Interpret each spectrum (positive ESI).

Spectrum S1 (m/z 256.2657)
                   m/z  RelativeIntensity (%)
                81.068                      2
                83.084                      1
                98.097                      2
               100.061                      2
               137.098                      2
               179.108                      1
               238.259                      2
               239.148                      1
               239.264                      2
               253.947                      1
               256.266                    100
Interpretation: Ion formula probably C16H34NO+. Retention time: 10.7 min.

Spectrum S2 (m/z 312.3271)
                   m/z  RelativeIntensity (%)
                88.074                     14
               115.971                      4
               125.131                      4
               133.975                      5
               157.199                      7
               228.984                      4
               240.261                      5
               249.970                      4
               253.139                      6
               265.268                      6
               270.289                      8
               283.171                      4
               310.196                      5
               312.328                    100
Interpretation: Ion formula probably C20H42NO+. This scan alone may not settle the call. Retention time: 11.0 min.

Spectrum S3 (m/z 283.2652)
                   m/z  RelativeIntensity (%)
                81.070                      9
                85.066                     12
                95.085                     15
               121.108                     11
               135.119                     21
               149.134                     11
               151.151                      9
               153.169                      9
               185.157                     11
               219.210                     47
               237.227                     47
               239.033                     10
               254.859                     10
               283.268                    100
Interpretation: Likely the lipid FA 16:1 ethyl ester (C18H34O2, [M+H]+). Retention time: 11.5 min.

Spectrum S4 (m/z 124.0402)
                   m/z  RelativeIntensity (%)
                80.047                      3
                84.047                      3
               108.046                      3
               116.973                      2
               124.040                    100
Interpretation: Ion formula probably C6H6NO2+. Retention time: 11.3 min.

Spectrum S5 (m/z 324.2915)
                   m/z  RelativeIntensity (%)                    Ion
                83.084                     12               C6H11+
                85.099                     12
                97.101                     15               C7H13+
               109.099                     12
               135.117                     17              C10H15+
               153.127                     12             C10H17O+
               185.155                     13            C11H21O2+
               195.177                     12             C13H23O+
               247.245                     35 C18H31+ (loss of C2H7NO2)
               248.244                     12
               265.254                    100 C18H33O+ (loss of C2H5NO)
               266.261                     29
               283.266                     89 C18H35O2+ (loss of C2H3N)
               284.273                     18
Interpretation: Ion formula probably C20H38NO2+. Estimated probability 0.64. Retention time: 10.5 min.

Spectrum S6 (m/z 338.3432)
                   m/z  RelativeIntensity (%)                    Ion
                81.071                      2                C6H9+
                83.078                      2
                95.086                      3               C7H11+
                97.101                      2               C7H13+
               109.101                      2               C8H13+
               111.119                      2               C8H15+
               128.107                      3             C7H14NO+
               135.114                      3
               142.123                      3             C8H16NO+
               240.234                      3 C15H30NO+ (loss of C7H14)
               303.311                      3
               321.317                     15 C22H41O+ (loss of NH3)
               322.321                      2
               338.344                    100            precursor
Interpretation: A weak lead: FA 22:1 amide, C22H43NO, [M+H]+. Estimated probability 0.58. Retention time: 11.5 min.

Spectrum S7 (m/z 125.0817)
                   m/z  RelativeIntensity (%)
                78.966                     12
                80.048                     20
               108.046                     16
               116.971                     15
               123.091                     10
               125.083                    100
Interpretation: Ion formula probably C5H9N4+. This scan alone may not settle the call. Retention time: 11.0 min.

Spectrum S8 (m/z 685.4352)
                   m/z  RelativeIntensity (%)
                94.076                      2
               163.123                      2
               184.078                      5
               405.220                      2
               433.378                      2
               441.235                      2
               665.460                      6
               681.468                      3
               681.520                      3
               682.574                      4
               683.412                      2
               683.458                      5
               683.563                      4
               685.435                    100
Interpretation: Composition C42H63NaO4P+; not identified further. Another ion of the same compound would help confirm this. Retention time: 10.8 min.

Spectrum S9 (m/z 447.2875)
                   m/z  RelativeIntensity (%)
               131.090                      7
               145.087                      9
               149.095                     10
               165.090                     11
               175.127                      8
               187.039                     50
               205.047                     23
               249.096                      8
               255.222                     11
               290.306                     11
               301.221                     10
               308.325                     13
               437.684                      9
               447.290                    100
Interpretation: No formula scored well. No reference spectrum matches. Retention time: 11.5 min.

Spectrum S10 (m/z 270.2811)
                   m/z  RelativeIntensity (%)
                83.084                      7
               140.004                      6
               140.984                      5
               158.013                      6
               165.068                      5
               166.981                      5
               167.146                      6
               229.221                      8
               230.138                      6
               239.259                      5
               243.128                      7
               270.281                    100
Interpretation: Composition C17H36NO+; not identified further. This scan alone may not settle the call. Retention time: 11.1 min.

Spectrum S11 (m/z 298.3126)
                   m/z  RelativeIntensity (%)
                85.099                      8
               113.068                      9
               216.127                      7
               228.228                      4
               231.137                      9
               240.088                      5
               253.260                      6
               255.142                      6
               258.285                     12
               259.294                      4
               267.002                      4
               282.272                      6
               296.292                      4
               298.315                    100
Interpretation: Ion formula probably C19H40NO+. This scan alone may not settle the call. Retention time: 11.4 min.

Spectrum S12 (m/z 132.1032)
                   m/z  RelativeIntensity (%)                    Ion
                86.096                     75 C5H12N+ (loss of CH2O2)
                87.100                      3
               111.021                      3
               120.026                      4
               132.103                    100            precursor
Interpretation: Tentatively Leucine, CC(C)CC(N)C(=O)O or a related isomer (C6H13NO2, [M+H]+). This scan alone may not settle the call. Estimated probability 0.58. Retention time: 11.1 min.
Structure candidates for C6H13NO2 [M+H]+, most likely first: Leucine, CC(C)CC(N)C(=O)O: 0.58 | Isoleucine, CCC(C)C(N)C(=O)O: 0.08 | something else: 0.34

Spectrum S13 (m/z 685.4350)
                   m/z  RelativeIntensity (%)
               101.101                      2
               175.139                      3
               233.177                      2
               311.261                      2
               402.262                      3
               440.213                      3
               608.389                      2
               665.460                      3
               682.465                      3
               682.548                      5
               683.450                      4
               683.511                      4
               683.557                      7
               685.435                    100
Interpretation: Composition C42H63NaO4P+; not identified further. Another ion of the same compound would help confirm this. Retention time: 11.4 min.

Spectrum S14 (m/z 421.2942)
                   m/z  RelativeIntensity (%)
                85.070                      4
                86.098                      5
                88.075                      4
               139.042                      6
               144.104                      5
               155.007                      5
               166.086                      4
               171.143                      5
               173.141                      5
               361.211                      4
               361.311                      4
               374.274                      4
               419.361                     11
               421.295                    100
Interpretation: Fragments with one fitting formula: 144.104 C7H14NO2+, 88.075 C4H10NO+, 86.098 C5H12N+. Possible markers: 86.098 (leucine or isoleucine immonium). No formula scored well. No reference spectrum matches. Retention time: 10.7 min.

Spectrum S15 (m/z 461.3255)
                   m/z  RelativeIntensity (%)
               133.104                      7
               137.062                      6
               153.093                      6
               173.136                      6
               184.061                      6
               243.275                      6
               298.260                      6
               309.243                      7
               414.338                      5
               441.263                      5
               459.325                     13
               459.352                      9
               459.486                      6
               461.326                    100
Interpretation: Ion formula probably C26H46NaO5+. Another ion of the same compound would help confirm this. Retention time: 11.2 min.

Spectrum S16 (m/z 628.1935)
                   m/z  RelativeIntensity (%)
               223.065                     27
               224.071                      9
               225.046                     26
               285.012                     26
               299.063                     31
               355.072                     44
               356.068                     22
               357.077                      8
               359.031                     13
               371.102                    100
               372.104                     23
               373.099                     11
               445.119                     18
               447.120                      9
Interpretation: Likely siloxane background ion. Estimated probability 0.95. Retention time: 11.4 min.

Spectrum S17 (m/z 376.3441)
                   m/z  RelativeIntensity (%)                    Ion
                81.068                      6
                85.094                      5
                95.085                     16               C7H11+
                97.101                      7               C7H13+
                98.105                      4
               109.102                      6               C8H13+
               123.119                     14               C9H15+
               267.272                     41             C18H35O+
               268.273                     12
               285.283                     10 C18H37O2+ (loss of C3H9NO2)
               341.307                    100 C21H41O3+ (loss of H2O + NH3)
               342.308                     14
               359.318                     82 C21H43O4+ (loss of NH3)
               360.324                     15
Interpretation: Ion C21H46NO4+, likely [M+NH4]+ of C21H42O4; structure open. Class: Glycerolipids. Estimated probability 0.95. Retention time: 10.6 min.

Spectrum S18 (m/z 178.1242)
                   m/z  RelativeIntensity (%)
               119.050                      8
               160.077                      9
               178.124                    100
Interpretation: Composition C11H16NO+; not identified further. This scan alone may not settle the call. Retention time: 10.8 min.

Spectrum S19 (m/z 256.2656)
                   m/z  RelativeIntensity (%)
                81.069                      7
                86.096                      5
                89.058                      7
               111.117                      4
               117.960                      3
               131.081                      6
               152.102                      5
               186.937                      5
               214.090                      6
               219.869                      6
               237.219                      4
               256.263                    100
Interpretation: Ion formula probably C16H34NO+. This scan alone may not settle the call. Retention time: 11.0 min.

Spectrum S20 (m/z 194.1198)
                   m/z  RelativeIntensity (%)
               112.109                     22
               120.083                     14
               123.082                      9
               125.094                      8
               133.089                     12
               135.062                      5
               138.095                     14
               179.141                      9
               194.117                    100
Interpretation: Composition C11H16NO2+; not identified further. This scan alone may not settle the call. Retention time: 11.4 min.

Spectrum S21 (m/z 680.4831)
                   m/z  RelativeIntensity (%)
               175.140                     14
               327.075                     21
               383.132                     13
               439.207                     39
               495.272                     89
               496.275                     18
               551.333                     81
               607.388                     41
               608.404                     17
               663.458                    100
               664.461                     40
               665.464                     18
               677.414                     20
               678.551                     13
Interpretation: Neutral losses: NH3 to 663.458. Formula candidates: C44H62N3O3+ (score 0.12, explains 88%). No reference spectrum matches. Retention time: 11.1 min.

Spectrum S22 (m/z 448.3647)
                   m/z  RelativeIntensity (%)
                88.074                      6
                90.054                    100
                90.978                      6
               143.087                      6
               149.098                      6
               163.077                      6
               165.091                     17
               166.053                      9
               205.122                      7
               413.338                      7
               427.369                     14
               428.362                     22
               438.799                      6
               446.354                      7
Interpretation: Neutral losses: HF to 428.362. Fragments with one fitting formula: 90.054 C3H8NO2+, 88.074 C4H10NO+. Formula candidates: C24H50NO6+ (score 0.39, explains 59%). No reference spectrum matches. Retention time: 10.6 min.

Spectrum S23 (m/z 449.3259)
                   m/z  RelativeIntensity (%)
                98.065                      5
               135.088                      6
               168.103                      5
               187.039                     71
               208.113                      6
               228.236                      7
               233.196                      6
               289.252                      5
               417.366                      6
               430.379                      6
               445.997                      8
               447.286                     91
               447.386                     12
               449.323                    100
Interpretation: Ion formula probably C25H46NaO5+. Another ion of the same compound would help confirm this. Retention time: 11.5 min.

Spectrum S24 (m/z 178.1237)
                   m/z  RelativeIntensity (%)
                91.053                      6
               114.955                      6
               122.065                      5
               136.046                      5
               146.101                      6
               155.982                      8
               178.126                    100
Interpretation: Composition C11H16NO+; not identified further. This scan alone may not settle the call. Retention time: 11.4 min.

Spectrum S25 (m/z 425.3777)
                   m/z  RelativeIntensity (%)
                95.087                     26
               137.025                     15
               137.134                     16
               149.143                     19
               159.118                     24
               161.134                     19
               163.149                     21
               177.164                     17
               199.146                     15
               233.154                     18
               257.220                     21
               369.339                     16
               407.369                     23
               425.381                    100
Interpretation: Ion formula probably C30H49O+. Retention time: 11.0 min.

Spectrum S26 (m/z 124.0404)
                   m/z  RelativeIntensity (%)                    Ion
                78.033                      4 C5H4N+ (loss of CH2O2)
               116.974                      2
               124.041                    100            precursor
Interpretation: Ion C6H6NO2+, likely [M+H]+ of C6H5NO2; structure open. Estimated probability 0.77. Retention time: 10.8 min.
Structure candidates for C6H5NO2 [M+H]+, most likely first: Picolinic acid, O=C(O)c1ccccn1: 0.31 | something else: 0.69

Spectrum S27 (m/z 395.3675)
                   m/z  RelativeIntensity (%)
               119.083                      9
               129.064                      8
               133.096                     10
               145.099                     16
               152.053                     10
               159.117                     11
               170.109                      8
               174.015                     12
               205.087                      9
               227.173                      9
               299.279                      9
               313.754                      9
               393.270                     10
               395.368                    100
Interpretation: Ion formula probably C29H47+. This scan alone may not settle the call. Retention time: 11.5 min.

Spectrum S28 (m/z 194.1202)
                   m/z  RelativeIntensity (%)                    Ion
                89.059                     10
                93.069                     12                C7H9+
               102.954                     10
               117.071                      6 C9H9+ (loss of C2H7NO2)
               135.043                     45 C8H7O2+ (loss of C3H9N)
               136.049                      9
               166.099                      9
               177.124                      4
               194.120                    100            precursor
Interpretation: Composition C11H16NO2+; not identified further. This scan alone may not settle the call. Estimated probability 0.93. Retention time: 10.8 min.

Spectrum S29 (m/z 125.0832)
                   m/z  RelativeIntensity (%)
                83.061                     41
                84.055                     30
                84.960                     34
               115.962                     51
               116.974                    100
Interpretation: Ion formula probably C5H9N4+. This scan alone may not settle the call. Retention time: 10.9 min.

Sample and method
Source: Mus musculus
Instrument: maXis
Preparation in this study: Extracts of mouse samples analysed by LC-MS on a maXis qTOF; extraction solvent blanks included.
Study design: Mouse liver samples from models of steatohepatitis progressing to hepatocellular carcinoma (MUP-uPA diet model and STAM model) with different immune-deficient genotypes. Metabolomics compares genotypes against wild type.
Sample metadata: model: MUP-uPA; genotype: Cd8a knockout
Study: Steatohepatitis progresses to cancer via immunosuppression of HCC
